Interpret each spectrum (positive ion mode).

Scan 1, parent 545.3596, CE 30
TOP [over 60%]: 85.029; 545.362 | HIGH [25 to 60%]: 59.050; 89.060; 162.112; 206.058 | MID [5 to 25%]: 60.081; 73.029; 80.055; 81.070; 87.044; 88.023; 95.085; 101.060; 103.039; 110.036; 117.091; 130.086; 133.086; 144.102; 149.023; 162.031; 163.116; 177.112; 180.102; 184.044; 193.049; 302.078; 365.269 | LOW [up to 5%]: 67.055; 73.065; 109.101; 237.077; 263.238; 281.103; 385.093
Small ions: 162.112 C7H16NO3+, 144.102 C7H14NO2+, 133.086 C6H13O3+, 130.086 C6H12NO2+, 117.091 C6H13O2+, 103.039 C4H7O3+, 101.060 C5H9O2+, 95.085 C7H11+, 89.060 C4H9O2+, 87.044 C4H7O2+, 85.029 C4H5O2+, 81.070 C6H9+, 73.029 C3H5O2+, 60.081 C3H10N+, 59.050 C3H7O+. The spectrum may be mixed. RT = 12.1 min

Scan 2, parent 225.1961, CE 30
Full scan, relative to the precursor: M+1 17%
TOP [over 60%]: 225.196 [C13H25N2O+ (precursor)] | HIGH [25 to 60%]: 100.112 [C6H14N+ from *NC1CCCCC1] | MID [5 to 25%]: 61.040; 83.086 [C6H11+ from *C1CCCCC1]; 143.118 [C7H15N2O+ from *NC(=O)NC1CCCCC1]; 165.163 [C12H21+ (loss of CH4N2O)]; 201.973 | LOW [up to 5%]: 57.071 [C4H9+]; 67.055 [C5H7+]; 81.070 [C6H9+]; 83.972; 95.085 [C7H11+]; 109.101 [C8H13+]; 119.907; 137.095 [C9H13O+ (loss of C4H12N2)]; 156.975; 166.058; 178.958; 189.163; 214.171; 223.043
Likely Dicyclohexylurea, O=C(NC1CCCCC1)NC1CCCCC1 (C13H24N2O, [M+H]+). Confidence 0.74. RT = 12.1 min.
Chance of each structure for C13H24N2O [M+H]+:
  Dicyclohexylurea, O=C(NC1CCCCC1)NC1CCCCC1 (0.74)
  none of these (0.26)

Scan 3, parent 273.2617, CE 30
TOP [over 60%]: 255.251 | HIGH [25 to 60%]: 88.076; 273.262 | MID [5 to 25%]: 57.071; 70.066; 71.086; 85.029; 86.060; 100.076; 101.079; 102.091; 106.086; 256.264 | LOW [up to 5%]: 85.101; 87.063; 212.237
Composition C16H34NO2+; not identified further. What was isolated is the M+1 isotope of that ion. The spectrum may be mixed. RT = 12.1 min

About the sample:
Acquired on: Thermo Scientific Q Exactive Plus
Accession: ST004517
